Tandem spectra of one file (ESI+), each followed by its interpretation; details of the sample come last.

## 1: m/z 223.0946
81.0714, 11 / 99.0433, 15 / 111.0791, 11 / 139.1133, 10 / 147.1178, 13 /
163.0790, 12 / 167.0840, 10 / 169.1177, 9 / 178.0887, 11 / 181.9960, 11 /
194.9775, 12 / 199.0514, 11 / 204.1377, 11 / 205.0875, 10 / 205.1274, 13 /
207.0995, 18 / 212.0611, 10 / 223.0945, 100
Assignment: Tentative composition C10H16NaO4+. RT = 1.5 min

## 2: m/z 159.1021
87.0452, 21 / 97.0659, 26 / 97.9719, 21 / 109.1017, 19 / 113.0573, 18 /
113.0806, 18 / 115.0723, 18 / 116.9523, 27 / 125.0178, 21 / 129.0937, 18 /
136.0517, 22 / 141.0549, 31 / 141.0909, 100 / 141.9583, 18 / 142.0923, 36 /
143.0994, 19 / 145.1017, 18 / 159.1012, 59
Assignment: Composition C8H15O3+; not identified further. RT = 1.3 min

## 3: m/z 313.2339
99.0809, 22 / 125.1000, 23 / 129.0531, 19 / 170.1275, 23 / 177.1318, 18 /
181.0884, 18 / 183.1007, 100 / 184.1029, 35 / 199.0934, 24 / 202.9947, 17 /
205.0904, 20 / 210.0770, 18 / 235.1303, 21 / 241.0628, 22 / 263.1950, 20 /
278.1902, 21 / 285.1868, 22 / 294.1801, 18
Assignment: Fragments with one fitting formula: 99.0809 C6H11O+. No confident formula. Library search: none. RT = 1.2 min

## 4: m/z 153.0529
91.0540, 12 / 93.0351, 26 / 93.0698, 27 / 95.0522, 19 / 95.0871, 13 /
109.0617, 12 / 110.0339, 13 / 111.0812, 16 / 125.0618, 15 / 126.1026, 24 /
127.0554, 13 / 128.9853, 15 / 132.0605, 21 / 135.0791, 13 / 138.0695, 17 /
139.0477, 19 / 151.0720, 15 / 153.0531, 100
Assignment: Tentative composition C6H10NaO3+. This scan alone may not settle the call. Some main peaks are unassigned, so the spectrum may be mixed. RT = 1.4 min

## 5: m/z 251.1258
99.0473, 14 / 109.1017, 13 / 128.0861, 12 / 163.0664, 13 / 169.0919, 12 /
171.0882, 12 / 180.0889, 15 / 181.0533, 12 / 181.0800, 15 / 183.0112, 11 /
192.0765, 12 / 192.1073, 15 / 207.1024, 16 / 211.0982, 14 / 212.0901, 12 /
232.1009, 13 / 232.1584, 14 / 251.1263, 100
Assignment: Tentative composition C12H20NaO4+. Some main peaks are unassigned, so the spectrum may be mixed. RT = 1.2 min

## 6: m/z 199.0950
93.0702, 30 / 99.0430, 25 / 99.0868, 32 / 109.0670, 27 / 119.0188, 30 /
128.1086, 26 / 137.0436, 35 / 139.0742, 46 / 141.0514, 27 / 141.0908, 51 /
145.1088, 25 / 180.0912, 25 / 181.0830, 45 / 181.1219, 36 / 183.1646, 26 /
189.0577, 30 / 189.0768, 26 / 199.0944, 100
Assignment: Composition C8H16NaO4+; not identified further. Another ion of the same compound would help confirm this. Some main peaks are unassigned, so the spectrum may be mixed. RT = 1.4 min

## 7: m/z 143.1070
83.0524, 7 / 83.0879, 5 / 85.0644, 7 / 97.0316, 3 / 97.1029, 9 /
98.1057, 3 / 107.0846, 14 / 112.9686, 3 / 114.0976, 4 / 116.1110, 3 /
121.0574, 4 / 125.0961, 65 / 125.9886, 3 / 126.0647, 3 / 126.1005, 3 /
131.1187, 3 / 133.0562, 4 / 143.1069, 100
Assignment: Likely formula C8H14O2 ([M+H]+, ion C8H15O2+). This scan alone may not settle the call. Confidence 0.91. RT = 1.4 min.
Chance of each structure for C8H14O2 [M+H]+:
CCCC1CCCC(=O)O1 0.07
gamma-Octanolactone, CCCCC1CCC(=O)O1 0.03
4-hydroxy-6-methylhept-3-en-2-one, CC(=O)C=C(O)CC(C)C 0.03
none of these 0.87
Peak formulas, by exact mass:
143.1069 C8H15O2+ precursor
125.0961 C8H13O+ (loss of H2O)
107.0846 C8H11+ (loss of 2 H2O)
85.0644 C5H9O+ (loss of C3H6O)

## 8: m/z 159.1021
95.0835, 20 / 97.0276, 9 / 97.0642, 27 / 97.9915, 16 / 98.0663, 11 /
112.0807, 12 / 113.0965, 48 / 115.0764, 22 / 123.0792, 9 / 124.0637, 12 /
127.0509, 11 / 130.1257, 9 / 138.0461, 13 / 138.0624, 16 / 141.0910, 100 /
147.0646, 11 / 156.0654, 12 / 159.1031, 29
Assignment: Likely formula C8H14O3 ([M+H]+, ion C8H15O3+). Confidence 0.78. RT = 1.3 min.
Chance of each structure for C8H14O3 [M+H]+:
5-Oxooctanoic acid, CCCC(=O)CCCC(=O)O 0.06
2-n-Propyl-4-oxopentanoic acid, CCCC(CC(C)=O)C(=O)O 0.04
2,5,5-trimethyloxolane-3-carboxylic acid, CC1OC(C)(C)CC1C(=O)O 0.04
none of these 0.86
Peak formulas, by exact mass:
159.1031 C8H15O3+ precursor
141.0910 C8H13O2+ (loss of H2O)
113.0965 C7H13O+ (loss of CH2O2)
97.0642 C6H9O+ (loss of C2H6O2)
97.0276 C5H5O2+ (loss of C3H10O)

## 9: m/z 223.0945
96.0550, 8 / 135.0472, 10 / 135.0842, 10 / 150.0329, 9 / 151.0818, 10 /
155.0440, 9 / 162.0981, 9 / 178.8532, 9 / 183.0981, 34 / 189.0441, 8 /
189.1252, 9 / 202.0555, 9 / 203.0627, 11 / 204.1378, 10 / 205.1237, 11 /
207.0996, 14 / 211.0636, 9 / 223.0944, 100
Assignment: Tentative composition C10H16NaO4+. RT = 1.5 min

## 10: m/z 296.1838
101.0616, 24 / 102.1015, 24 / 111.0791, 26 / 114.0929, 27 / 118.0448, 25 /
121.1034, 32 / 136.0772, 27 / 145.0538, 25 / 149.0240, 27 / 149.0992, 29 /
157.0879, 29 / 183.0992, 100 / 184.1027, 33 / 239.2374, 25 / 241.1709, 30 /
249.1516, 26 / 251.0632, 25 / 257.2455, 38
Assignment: Fragments with one fitting formula: 102.1015 C4H12N3+. No confident formula. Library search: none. RT = 1.4 min

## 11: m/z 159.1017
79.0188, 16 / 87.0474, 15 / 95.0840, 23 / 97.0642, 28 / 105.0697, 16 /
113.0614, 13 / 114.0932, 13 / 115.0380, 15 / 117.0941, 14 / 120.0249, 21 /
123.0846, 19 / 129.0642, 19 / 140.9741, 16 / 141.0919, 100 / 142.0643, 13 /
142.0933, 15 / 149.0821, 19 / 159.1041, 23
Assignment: Likely formula C8H14O3 ([M+H]+, ion C8H15O3+). RT = 1.2 min

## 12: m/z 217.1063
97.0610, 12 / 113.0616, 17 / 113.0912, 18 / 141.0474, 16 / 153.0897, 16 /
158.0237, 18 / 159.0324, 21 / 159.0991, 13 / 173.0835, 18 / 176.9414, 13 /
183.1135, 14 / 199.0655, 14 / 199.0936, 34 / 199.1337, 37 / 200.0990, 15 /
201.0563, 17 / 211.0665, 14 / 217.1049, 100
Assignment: Losses from the precursor: CH2O2 + H2O to 153.0897. No confident formula. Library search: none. RT = 1.5 min

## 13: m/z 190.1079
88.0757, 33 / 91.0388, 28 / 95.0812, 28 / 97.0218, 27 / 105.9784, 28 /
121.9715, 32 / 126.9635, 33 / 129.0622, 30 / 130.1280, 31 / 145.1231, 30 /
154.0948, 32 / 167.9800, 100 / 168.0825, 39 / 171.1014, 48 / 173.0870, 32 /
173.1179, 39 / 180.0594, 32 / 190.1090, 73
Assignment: Fragments with one fitting formula: 91.0388 C3H7O3+, 88.0757 C4H10NO+. No confident formula. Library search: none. RT = 1.3 min

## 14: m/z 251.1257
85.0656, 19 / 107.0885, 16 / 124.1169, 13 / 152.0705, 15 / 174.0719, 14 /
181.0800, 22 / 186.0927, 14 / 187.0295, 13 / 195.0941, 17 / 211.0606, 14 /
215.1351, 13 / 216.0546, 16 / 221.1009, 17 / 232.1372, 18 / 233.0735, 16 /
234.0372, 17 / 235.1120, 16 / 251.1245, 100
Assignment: Tentative composition C12H20NaO4+. This scan alone may not settle the call. Some main peaks are unassigned, so the spectrum may be mixed. RT = 1.4 min

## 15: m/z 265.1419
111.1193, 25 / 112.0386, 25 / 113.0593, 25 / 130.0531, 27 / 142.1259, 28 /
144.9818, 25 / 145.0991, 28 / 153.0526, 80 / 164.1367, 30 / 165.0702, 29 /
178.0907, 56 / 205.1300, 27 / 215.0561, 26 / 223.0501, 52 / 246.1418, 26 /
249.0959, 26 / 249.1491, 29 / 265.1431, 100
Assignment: Tentative composition C15H21O4+. The call may need more than this one scan. Some main peaks are unassigned, so the spectrum may be mixed. RT = 1.2 min

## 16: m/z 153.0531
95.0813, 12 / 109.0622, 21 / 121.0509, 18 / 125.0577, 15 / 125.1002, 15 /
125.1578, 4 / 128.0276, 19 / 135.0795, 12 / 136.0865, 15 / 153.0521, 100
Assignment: Tentative composition C6H10NaO3+. This scan alone may not settle the call. RT = 1.5 min

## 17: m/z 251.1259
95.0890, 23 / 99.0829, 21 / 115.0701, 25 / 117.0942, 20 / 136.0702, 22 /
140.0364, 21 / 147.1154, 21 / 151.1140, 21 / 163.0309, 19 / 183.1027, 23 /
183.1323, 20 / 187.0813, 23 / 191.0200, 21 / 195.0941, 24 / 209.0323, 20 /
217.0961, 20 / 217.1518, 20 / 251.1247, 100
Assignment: Tentative composition C12H20NaO4+. Some main peaks are unassigned, so the spectrum may be mixed. RT = 1.5 min

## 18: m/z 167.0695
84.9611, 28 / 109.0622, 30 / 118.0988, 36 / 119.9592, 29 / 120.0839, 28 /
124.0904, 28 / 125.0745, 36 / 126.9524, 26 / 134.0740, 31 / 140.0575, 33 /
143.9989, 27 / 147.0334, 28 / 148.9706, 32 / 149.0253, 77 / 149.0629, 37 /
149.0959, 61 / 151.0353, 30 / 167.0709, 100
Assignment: Tentative composition C9H11O3+. This scan alone may not settle the call. Some main peaks are unassigned, so the spectrum may be mixed. RT = 1.5 min

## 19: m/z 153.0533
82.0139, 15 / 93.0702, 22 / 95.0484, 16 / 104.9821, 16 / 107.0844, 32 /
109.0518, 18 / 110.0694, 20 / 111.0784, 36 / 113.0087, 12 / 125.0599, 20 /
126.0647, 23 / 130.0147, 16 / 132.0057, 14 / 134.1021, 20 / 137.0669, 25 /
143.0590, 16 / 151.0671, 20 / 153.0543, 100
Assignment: Fragments with one fitting formula: 93.0702 C7H9+. No confident formula. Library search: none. RT = 1.3 min

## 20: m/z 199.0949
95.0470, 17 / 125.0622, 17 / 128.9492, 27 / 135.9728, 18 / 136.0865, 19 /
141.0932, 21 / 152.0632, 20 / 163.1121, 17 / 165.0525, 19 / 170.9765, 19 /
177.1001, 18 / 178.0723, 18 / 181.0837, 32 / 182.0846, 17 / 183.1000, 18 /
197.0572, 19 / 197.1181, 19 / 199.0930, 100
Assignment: Tentative composition C8H16NaO4+. Another ion of the same compound would help confirm this. Some main peaks are unassigned, so the spectrum may be mixed. RT = 1.4 min

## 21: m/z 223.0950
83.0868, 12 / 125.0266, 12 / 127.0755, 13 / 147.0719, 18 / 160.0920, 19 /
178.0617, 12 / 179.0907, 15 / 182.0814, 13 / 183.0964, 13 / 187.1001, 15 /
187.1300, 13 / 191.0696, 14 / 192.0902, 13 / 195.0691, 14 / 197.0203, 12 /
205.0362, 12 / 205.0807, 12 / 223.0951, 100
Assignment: Tentative composition C10H16NaO4+. This scan alone may not settle the call. RT = 1.5 min

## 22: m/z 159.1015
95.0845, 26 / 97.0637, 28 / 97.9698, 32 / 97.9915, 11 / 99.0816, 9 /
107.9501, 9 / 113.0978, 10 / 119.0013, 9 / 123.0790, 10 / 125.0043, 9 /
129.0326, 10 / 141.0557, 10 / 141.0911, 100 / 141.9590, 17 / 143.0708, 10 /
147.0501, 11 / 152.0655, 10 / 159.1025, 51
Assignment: Likely formula C8H14O3 ([M+H]+, ion C8H15O3+). RT = 1.3 min

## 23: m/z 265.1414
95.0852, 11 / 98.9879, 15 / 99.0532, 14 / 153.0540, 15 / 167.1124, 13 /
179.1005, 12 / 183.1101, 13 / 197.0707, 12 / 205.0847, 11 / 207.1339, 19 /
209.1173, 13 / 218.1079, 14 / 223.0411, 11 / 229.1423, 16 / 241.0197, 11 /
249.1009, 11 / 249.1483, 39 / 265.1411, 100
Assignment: Fragments with one fitting formula: 95.0852 C7H11+. No confident formula. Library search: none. RT = 1.5 min

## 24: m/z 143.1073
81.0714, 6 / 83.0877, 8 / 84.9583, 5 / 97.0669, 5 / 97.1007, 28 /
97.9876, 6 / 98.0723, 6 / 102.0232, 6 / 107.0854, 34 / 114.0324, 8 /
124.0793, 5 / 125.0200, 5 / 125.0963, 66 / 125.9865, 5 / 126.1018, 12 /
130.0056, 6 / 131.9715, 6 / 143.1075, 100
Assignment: Likely formula C8H14O2 ([M+H]+, ion C8H15O2+). Confidence 0.81. RT = 1.4 min.
Chance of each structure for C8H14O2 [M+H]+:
gamma-Octanolactone, CCCCC1CCC(=O)O1 0.17
CCCC1CCCC(=O)O1 0.11
4,5,6-trimethyloxan-2-one, CC1CC(=O)OC(C)C1C 0.10
none of these 0.62
Peak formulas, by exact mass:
143.1075 C8H15O2+ precursor
125.0963 C8H13O+ (loss of H2O)
107.0854 C8H11+ (loss of 2 H2O)
97.1007 C7H13+ (loss of CH2O2)

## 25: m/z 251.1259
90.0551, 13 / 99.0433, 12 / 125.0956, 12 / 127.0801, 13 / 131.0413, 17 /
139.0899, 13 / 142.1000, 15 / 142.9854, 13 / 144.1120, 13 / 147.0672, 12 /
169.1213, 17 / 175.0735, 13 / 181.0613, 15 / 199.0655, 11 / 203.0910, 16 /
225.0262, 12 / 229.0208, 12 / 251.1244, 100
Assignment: Tentative composition C12H20NaO4+. This scan alone may not settle the call. RT = 1.5 min

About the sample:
Listed for the study as a whole: Homo sapiens, environmental samples
MS platform: maXis
Preparation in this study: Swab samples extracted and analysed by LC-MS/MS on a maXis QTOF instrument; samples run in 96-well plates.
Material: house floor surface
Data set: Amazon skin and environmental samples
Repository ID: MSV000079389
